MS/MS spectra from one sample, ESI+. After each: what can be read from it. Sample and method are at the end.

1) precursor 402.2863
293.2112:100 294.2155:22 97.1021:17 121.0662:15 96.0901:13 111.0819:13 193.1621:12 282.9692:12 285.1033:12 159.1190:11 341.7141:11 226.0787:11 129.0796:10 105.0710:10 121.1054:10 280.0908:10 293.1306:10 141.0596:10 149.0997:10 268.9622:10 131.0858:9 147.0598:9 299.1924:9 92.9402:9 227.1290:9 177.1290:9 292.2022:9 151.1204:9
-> Low-mass fragments fit 131.0858 C10H11+, 97.1021 C7H13+. It comes off at 6.3 min.

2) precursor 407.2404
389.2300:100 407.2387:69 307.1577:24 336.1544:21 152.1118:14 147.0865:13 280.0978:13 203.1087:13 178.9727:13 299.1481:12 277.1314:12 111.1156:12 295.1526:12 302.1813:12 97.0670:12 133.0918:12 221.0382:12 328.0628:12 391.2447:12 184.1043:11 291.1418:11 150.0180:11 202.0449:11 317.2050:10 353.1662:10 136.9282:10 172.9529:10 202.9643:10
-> Ion formula probably C21H36NaO6+. It comes off at 6.6 min.

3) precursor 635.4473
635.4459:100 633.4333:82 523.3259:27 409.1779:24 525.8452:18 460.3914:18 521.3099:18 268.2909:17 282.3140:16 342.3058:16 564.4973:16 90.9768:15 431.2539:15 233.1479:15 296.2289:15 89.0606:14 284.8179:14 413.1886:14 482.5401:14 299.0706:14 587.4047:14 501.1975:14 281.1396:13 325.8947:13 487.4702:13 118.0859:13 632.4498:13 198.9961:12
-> Low-mass fragments fit 118.0859 C5H12NO2+, 89.0606 C4H9O2+. Commonly read as 89.0606 (polyethylene glycol unit), though other structures fit. It comes off at 10.5 min.

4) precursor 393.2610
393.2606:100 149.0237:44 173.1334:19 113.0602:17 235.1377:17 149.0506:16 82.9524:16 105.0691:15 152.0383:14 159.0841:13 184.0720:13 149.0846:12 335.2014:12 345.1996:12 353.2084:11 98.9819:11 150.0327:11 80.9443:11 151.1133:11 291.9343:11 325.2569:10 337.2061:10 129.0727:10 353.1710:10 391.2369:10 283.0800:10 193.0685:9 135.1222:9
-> Low-mass fragments fit 173.1334 C13H17+, 113.0602 C6H9O2+, 105.0691 C8H9+. It comes off at 7.1 min.

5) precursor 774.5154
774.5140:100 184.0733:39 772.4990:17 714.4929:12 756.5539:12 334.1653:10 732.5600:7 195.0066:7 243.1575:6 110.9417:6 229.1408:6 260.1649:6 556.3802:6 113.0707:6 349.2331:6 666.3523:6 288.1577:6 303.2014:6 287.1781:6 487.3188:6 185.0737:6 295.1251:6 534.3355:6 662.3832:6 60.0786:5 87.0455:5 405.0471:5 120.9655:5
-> Losses from the precursor: C2H4O2 to 714.4929. Low-mass fragments fit 113.0707 C5H9N2O+. It comes off at 10.2 min.

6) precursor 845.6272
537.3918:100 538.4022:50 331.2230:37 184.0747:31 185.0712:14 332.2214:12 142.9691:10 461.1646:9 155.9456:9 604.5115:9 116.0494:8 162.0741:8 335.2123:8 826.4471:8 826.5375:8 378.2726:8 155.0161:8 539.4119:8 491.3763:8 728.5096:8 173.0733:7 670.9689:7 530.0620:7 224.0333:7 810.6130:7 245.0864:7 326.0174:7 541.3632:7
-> Low-mass fragments fit 116.0494 C8H6N+. It comes off at 8.2 min.

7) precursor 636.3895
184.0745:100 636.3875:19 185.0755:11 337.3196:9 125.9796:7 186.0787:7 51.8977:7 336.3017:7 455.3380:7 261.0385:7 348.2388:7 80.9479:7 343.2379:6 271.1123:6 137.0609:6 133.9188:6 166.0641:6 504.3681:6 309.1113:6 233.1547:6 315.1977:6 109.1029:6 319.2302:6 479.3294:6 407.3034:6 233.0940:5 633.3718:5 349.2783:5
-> Ion formula probably C31H59NO10P+. It comes off at 7.6 min.
Fragment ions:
636.3875 precursor
504.3681 C30H50NO5+
479.3294 C28H48O4P+
455.3380 C26H47O6+
348.2388 C17H34NO6+
343.2379 C19H36O3P+
271.1123 C20H15O+
233.1547 C15H21O2+
233.0940 C10H18O4P+
184.0745 C12H10NO+

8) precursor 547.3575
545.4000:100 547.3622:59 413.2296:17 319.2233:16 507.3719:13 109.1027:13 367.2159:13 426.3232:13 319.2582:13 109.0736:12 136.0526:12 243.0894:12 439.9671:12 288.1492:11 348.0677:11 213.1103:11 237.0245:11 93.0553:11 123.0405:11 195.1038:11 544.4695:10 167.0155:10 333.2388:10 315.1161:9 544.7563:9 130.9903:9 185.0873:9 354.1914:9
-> Low-mass fragments fit 93.0553 C3H9O3+. It comes off at 8.5 min.

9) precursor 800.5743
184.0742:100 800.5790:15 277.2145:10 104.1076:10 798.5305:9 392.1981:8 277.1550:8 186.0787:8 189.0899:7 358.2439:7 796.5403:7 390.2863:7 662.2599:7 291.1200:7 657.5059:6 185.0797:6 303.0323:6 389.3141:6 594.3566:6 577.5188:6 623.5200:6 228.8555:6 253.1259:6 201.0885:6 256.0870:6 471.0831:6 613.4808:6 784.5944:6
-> Tentatively the lipid PC 36:3;O (C44H82NO9P, [M+H]+). This scan alone may not settle the call. It comes off at 9.6 min.
Fragment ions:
800.5790 precursor
613.4808 C32H70O8P+
577.5188 C37H69O4+
392.1981 C21H31NO4P+
390.2863 C20H40NO6+
291.1200 C9H24O8P+
277.2145 C18H29O2+
277.1550 C13H26O4P+
201.0885 C6H18O5P+
189.0899 C12H13O2+
184.0742 C5H15NO4P+
104.1076 C5H14NO+

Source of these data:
Source: Mus musculus
Instrument: maXis
Health: healthy
Sex: female
Genotype: germ free
Extract: ethanol-water (9:1)
Method: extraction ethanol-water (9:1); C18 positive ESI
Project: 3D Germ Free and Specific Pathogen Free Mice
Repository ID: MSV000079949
